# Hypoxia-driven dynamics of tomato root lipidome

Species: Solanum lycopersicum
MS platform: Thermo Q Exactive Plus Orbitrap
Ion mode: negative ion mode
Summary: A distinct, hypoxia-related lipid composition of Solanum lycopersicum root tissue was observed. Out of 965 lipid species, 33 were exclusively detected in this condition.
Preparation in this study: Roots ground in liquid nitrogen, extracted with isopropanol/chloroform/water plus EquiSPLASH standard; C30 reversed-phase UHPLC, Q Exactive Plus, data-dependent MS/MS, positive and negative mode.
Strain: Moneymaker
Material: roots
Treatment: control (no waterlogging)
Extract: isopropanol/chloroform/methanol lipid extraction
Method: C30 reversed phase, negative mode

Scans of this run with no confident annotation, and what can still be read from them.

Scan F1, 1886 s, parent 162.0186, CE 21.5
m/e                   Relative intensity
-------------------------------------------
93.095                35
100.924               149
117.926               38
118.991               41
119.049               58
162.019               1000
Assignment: Reads as inorganic or metal-containing ion. This scan alone may not settle the call. (p = 0.78)

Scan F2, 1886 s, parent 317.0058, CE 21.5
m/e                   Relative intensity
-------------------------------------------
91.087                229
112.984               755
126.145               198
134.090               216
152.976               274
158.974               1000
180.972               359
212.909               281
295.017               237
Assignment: Reads as inorganic or metal-containing ion. (p = 0.80)

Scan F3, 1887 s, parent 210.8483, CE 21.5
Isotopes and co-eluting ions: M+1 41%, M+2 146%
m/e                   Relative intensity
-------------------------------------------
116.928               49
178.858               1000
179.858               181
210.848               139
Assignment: Reads as inorganic or metal-containing ion. (p = 0.80)
